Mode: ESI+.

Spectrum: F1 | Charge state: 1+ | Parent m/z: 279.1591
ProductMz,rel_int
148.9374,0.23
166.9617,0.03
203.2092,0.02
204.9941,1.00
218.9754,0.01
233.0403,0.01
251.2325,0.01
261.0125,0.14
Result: Tentative composition C16H23O4+. A better scan would help confirm this. Much of the strong signal is not assigned to this ion. Retention 52 s.

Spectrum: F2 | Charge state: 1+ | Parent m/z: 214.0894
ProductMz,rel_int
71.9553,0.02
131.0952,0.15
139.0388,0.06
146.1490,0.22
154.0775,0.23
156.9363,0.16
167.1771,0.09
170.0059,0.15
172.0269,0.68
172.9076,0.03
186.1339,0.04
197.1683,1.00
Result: Tentative composition C10H16NO2S+. A better scan would help confirm this. Much of the strong signal is not assigned to this ion. Retention 54 s.

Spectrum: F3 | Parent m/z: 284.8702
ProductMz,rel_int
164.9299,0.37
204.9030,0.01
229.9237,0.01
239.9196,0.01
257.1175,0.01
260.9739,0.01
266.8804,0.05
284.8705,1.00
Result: Reads as inorganic or metal-containing ion. Confidence 0.80. Retention 54 s.

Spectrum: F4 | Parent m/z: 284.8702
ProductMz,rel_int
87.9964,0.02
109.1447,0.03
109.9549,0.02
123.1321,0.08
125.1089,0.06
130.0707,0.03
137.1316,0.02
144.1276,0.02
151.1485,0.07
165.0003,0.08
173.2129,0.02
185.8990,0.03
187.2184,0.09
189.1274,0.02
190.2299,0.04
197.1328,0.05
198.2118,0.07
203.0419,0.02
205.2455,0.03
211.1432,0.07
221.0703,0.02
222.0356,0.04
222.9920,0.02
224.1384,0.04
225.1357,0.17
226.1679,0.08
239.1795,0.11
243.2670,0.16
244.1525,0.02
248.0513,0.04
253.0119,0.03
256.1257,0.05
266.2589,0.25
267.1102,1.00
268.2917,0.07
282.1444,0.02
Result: Reads as inorganic or metal-containing ion. A better scan would help confirm this. Confidence 0.78. Retention 56 s.

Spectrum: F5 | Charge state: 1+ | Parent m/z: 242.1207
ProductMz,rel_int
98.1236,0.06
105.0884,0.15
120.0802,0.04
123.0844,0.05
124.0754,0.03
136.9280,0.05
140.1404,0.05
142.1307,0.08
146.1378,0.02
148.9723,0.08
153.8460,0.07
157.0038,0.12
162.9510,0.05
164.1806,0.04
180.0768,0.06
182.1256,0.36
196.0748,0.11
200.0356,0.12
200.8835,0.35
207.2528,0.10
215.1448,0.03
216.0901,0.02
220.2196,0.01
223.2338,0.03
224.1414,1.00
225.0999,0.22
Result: Tentative composition C12H20NO2S+. A better scan would help confirm this. Much of the strong signal is not assigned to this ion. Retention 58 s.

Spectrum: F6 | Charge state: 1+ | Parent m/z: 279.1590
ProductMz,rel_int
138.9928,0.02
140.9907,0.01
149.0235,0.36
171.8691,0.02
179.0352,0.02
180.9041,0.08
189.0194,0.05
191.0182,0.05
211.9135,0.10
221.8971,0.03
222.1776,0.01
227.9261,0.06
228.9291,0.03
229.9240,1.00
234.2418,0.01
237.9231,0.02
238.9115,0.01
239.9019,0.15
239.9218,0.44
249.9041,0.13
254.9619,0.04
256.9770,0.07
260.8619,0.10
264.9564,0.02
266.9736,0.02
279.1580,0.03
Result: Tentative composition C16H23O4+. Much of the strong signal is not assigned to this ion. Retention 61 s.

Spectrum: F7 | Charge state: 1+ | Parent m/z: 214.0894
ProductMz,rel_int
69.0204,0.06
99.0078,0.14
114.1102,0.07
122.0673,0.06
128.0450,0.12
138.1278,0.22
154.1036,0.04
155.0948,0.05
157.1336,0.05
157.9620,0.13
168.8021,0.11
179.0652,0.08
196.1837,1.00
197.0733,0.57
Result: Tentative composition C10H16NO2S+. A better scan would help confirm this. Much of the strong signal is not assigned to this ion. Retention 64 s.

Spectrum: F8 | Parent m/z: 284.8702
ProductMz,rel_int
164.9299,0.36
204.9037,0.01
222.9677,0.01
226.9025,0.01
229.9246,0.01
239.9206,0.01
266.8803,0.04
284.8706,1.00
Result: Reads as inorganic or metal-containing ion. Confidence 0.80. Retention 66 s.

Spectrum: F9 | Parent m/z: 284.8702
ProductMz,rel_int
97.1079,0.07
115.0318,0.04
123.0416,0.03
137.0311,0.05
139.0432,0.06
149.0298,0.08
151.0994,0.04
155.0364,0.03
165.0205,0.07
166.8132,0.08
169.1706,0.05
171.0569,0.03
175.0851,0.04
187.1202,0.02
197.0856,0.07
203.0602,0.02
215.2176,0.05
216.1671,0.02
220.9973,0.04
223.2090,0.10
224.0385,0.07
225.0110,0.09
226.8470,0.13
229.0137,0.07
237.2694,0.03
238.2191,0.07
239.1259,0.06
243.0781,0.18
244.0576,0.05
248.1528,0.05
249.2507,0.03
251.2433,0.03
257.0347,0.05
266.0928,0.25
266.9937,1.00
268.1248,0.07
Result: Reads as inorganic or metal-containing ion. A better scan would help confirm this. Confidence 0.78. Retention 67 s.

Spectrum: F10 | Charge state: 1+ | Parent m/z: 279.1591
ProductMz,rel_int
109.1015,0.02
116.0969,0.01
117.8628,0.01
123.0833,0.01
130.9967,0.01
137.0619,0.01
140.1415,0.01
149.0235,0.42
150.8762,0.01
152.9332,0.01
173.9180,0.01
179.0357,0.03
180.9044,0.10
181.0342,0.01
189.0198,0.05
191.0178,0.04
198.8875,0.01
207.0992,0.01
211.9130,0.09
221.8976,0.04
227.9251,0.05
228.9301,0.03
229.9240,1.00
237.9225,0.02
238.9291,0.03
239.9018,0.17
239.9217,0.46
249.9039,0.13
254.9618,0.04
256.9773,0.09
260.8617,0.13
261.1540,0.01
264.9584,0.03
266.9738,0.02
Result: Tentative composition C16H23O4+. Much of the strong signal is not assigned to this ion. Retention 73 s.

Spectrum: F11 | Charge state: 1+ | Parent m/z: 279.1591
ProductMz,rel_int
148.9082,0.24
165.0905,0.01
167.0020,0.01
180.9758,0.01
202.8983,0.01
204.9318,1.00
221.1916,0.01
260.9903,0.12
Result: Tentative composition C16H23O4+. A better scan would help confirm this. Much of the strong signal is not assigned to this ion. Retention 74 s.

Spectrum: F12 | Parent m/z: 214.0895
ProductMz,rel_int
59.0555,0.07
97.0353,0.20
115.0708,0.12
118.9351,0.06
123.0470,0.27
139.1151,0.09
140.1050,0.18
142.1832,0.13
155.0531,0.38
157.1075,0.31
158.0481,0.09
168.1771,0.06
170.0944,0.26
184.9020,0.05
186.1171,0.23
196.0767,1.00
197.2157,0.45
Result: Tentative composition C10H16NO2S+. A better scan would help confirm this. Much of the strong signal is not assigned to this ion. Retention 75 s.

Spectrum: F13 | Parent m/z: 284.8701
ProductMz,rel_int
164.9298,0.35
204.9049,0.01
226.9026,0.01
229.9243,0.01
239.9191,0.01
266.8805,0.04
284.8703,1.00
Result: Reads as inorganic or metal-containing ion. Confidence 0.80. Retention 77 s.

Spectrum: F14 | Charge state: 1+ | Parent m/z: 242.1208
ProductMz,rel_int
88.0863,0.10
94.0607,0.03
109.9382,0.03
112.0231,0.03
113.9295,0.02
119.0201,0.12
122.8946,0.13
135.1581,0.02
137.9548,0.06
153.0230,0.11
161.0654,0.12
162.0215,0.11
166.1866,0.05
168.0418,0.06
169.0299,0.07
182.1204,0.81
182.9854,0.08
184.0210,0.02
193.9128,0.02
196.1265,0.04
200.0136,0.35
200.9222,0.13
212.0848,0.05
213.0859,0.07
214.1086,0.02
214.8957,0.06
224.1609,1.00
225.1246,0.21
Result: Tentative composition C12H20NO2S+. A better scan would help confirm this. Much of the strong signal is not assigned to this ion. Retention 81 s.

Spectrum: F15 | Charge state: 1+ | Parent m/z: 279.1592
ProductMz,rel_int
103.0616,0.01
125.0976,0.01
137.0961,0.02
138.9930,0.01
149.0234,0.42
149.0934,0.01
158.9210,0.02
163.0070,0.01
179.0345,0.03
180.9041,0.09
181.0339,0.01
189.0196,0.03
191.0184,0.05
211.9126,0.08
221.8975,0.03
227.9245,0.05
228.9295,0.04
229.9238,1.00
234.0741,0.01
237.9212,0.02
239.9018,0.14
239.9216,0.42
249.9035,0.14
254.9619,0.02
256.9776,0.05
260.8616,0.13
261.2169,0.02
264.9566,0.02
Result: Tentative composition C16H23O4+. Much of the strong signal is not assigned to this ion. Retention 84 s.

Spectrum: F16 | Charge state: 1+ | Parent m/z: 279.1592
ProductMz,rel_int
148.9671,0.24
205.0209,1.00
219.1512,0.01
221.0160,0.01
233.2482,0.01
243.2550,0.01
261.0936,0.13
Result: Tentative composition C16H23O4+. A better scan would help confirm this. Much of the strong signal is not assigned to this ion. Retention 85 s.

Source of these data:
Source: Homo sapiens
Mass spectrometer: LTQ Velos ETD
Sample: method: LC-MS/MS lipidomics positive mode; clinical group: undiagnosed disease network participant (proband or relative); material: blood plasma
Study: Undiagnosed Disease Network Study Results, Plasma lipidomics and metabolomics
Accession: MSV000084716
